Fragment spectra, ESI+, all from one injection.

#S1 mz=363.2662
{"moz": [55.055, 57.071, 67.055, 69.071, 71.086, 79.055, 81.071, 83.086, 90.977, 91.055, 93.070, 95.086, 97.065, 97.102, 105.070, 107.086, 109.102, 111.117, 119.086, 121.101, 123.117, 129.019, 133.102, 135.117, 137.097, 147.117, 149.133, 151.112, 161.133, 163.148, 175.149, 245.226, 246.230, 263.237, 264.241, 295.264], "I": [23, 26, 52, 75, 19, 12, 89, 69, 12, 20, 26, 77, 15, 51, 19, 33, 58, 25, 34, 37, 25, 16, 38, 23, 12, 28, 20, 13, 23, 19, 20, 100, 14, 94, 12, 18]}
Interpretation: Fragments with one fitting formula: 163.148 C12H19+, 161.133 C12H17+, 149.133 C11H17+, 147.117 C11H15+, 135.117 C10H15+, 133.102 C10H13+, 123.117 C9H15+, 121.101 C9H13+, 119.086 C9H11+, 111.117 C8H15+, 109.102 C8H13+, 107.086 C8H11+, 105.070 C8H9+, 97.102 C7H13+, 95.086 C7H11+, 93.070 C7H9+, 91.055 C7H7+, 83.086 C6H11+, 81.071 C6H9+, 79.055 C6H7+, 71.086 C5H11+, 69.071 C5H9+, 67.055 C5H7+, 57.071 C4H9+, 55.055 C4H7+. Formula candidates: C26H35O+ 0.50; C19H40O4P+ 0.27. Observed at 3.3 min.

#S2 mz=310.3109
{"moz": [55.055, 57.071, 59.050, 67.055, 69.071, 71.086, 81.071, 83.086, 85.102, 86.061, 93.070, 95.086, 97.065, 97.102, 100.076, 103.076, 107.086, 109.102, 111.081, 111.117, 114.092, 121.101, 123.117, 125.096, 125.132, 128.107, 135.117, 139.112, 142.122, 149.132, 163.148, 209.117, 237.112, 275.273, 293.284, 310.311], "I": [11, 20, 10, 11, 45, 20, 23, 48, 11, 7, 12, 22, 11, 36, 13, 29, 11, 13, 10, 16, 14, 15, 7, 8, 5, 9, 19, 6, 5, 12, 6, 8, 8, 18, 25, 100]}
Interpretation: The ion is C20H40NO+. Likely class: Fatty Acyls. Estimated probability 0.96. Observed at 3.3 min.
Peak assignments: 55.055 C4H7+; 57.071 C4H9+; 59.050 C3H7O+; 67.055 C5H7+; 69.071 C5H9+; 71.086 C5H11+; 81.071 C6H9+; 83.086 C6H11+; 85.102 C6H13+; 86.061 C4H8NO+; 93.070 C7H9+; 95.086 C7H11+; 97.065 C6H9O+; 97.102 C7H13+; 100.076 C5H10NO+; 107.086 C8H11+; 109.102 C8H13+; 111.081 C7H11O+; 111.117 C8H15+; 114.092 C6H12NO+; 121.101 C9H13+; 123.117 C9H15+; 125.096 C8H13O+; 125.132 C9H17+; 128.107 C7H14NO+; 135.117 C10H15+; 139.112 C9H15O+; 142.122 C8H16NO+; 149.132 C11H17+; 163.148 C12H19+; 275.273 C20H35+; 293.284 C20H37O+; 310.311 precursor

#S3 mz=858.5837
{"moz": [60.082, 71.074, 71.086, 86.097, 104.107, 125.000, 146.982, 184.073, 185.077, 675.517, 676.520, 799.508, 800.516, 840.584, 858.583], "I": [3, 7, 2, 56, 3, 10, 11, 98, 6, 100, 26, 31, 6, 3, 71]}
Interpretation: Likely formula C46H84NO11P ([M+H]+, ion C46H85NO11P+). Likely class: Glycerophospholipids. A better scan would help confirm this. Estimated probability 0.74. Observed at 3.4 min.
Peak assignments: 86.097 C5H12N+; 125.000 C2H6O4P+; 858.583 precursor

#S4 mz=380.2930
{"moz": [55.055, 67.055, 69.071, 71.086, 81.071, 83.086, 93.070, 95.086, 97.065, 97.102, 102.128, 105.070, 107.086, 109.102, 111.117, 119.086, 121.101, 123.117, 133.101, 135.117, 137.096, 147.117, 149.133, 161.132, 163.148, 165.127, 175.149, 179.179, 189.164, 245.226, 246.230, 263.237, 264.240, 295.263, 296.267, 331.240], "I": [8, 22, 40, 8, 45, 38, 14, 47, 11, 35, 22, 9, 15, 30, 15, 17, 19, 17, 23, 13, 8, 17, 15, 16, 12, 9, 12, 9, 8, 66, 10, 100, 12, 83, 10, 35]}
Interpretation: Formula candidates: C19H43NO4P+ 0.55. If right, neutral C19H42NO4P, [M+H]+. Assuming C19H43NO4P+: assigned ions: 331.240 C18H36O3P+, 263.237 C18H31O+, 245.226 C18H29+, 189.164 C14H21+, 179.179 C13H23+, 175.149 C13H19+, 165.127 C11H17O+, 163.148 C12H19+, 161.132 C12H17+, 149.133 C11H17+, 147.117 C11H15+, 137.096 C9H13O+, 135.117 C10H15+, 133.101 C10H13+, 123.117 C9H15+, 121.101 C9H13+, 119.086 C9H11+, 111.117 C8H15+, 109.102 C8H13+, 107.086 C8H11+, 105.070 C8H9+, 102.128 C6H16N+, 97.102 C7H13+, 97.065 C6H9O+, 95.086 C7H11+, 93.070 C7H9+, 83.086 C6H11+, 81.071 C6H9+, 71.086 C5H11+, 69.071 C5H9+, 67.055 C5H7+, 55.055 C4H7+. Observed at 3.3 min.

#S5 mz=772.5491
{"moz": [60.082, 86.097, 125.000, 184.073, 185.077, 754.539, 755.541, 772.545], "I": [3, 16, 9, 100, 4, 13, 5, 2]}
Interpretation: Likely the lipid PC 34:3;O (C42H78NO9P, [M+H]+). Estimated probability 0.87. Observed at 3.4 min.
Peak assignments: 86.097 C5H12N+; 125.000 C2H6O4P+; 754.539 C42H77NO8P+; 772.545 precursor

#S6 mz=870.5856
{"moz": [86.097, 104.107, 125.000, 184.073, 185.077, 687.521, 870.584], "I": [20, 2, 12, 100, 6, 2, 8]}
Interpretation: Best ion formula, uncertain: C47H85NO11P+. Another ion of the same compound would help confirm this. Estimated probability 0.53. Observed at 3.4 min.
Peak assignments: 86.097 C5H12N+; 125.000 C2H6O4P+; 870.584 precursor

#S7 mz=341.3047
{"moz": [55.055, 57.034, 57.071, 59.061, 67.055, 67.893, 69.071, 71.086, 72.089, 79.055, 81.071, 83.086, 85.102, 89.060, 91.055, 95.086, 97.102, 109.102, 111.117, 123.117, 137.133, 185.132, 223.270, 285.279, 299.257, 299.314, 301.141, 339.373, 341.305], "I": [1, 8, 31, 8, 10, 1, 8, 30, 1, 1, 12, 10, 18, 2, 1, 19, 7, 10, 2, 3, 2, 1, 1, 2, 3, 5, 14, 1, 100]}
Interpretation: Likely the lipid MG 18:0 (C21H42O4, [M+H-H2O]+). Estimated probability 0.80. Observed at 3.5 min.
Peak assignments: 55.055 C4H7+; 57.034 C3H5O+; 57.071 C4H9+; 67.055 C5H7+; 69.071 C5H9+; 71.086 C5H11+; 79.055 C6H7+; 81.071 C6H9+; 83.086 C6H11+; 85.102 C6H13+; 95.086 C7H11+; 97.102 C7H13+; 109.102 C8H13+; 111.117 C8H15+; 123.117 C9H15+; 137.133 C10H17+; 285.279 C18H37O2+; 299.257 C18H35O3+; 341.305 precursor

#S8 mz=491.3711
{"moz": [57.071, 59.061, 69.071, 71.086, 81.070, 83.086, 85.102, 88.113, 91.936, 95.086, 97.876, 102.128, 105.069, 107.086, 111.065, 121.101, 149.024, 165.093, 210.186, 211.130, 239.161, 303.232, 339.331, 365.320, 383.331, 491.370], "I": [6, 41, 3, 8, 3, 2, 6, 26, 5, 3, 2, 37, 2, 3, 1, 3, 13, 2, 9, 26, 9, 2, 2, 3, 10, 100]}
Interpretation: Fragments with one fitting formula: 121.101 C9H13+, 107.086 C8H11+, 102.128 C6H16N+, 95.086 C7H11+, 88.113 C5H14N+, 85.102 C6H13+, 81.070 C6H9+, 71.086 C5H11+, 69.071 C5H9+, 59.061 C2H7N2+, 57.071 C4H9+. Observed at 3.4 min.

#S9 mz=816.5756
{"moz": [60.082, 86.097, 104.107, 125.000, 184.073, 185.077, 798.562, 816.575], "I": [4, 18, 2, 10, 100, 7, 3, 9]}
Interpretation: Best ion formula, uncertain: C44H83NO10P+. Likely class: Glycerophospholipids. Estimated probability 0.81. Observed at 3.4 min.
Peak assignments: 60.082 C3H10N+; 86.097 C5H12N+; 125.000 C2H6O4P+; 816.575 precursor

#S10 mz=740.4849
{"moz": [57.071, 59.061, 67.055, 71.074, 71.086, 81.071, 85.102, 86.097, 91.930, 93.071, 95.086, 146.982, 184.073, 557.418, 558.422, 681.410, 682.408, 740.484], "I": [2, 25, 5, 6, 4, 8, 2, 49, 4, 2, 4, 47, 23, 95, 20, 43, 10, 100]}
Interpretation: Fragments with one fitting formula: 86.097 C5H12N+, 81.071 C6H9+, 59.061 C2H7N2+. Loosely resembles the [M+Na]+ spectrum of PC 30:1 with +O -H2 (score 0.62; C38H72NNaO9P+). Observed at 3.3 min.

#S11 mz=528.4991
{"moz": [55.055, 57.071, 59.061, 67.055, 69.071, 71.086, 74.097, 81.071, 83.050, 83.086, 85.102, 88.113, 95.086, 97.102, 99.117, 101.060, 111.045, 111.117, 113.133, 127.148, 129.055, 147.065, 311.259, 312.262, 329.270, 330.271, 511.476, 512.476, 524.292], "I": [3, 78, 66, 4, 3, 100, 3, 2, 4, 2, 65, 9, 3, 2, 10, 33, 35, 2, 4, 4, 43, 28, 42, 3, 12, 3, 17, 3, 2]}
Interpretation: Likely formula C32H62O4 ([M+NH4]+, ion C32H66NO4+). Likely class: Fatty Acyls. Estimated probability 0.90. Observed at 3.4 min.
Possible structures for C32H62O4 [M+NH4]+ (probability): bis(11-methyldodecyl) hexanedioate, CC(C)CCCCCCCCCCOC(=O)CCCCC(=O)OCCCCCCCCCCC(C)C (16%); ditridecyl hexanedioate, CCCCCCCCCCCCCOC(=O)CCCCC(=O)OCCCCCCCCCCCCC (12%); none of these (72%)
Peak assignments: 57.071 C4H9+; 71.086 C5H11+; 85.102 C6H13+; 99.117 C7H15+; 101.060 C5H9O2+; 111.045 C6H7O2+; 129.055 C6H9O3+; 147.065 C6H11O4+; 329.270 C19H37O4+; 511.476 C32H63O4+

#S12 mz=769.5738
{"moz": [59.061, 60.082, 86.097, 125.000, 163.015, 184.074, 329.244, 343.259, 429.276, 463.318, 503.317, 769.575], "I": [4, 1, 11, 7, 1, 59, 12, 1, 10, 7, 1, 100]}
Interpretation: Fragments with one fitting formula: 86.097 C5H12N+, 59.061 C2H7N2+. Observed at 3.5 min.

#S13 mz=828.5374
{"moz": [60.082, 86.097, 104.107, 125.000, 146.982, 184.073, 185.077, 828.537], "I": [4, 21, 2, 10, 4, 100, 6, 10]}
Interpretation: Best ion formula, uncertain: C44H79NO11P+. Likely class: Glycerophospholipids. Estimated probability 0.87. Observed at 3.3 min.
Peak assignments: 86.097 C5H12N+; 125.000 C2H6O4P+; 828.537 precursor

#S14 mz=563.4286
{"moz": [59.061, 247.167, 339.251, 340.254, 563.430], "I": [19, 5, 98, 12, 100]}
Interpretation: Best ion formula, uncertain: C32H60NaO6+. Estimated probability 0.59. Observed at 3.4 min.
Peak assignments: 247.167 C14H24NaO2+; 339.251 C18H36NaO4+; 563.430 precursor

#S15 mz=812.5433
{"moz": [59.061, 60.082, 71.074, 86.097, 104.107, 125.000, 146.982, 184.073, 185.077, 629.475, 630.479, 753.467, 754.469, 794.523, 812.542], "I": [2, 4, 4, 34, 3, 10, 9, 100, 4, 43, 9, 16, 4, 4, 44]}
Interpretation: Likely formula C44H78NO10P ([M+H]+, ion C44H79NO10P+). Likely class: Glycerophospholipids. Estimated probability 0.71. Observed at 3.4 min.
Peak assignments: 60.082 C3H10N+; 86.097 C5H12N+; 125.000 C2H6O4P+; 812.542 precursor

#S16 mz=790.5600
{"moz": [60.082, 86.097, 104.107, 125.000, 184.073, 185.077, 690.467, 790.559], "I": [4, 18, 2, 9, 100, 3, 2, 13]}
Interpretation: A weak lead: PC 34:2;O2, C42H80NO10P, [M+H]+. Estimated probability 0.64. Observed at 3.3 min.
Peak assignments: 86.097 C5H12N+; 125.000 C2H6O4P+; 790.559 precursor

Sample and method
Organism or sample type: Homo sapiens
This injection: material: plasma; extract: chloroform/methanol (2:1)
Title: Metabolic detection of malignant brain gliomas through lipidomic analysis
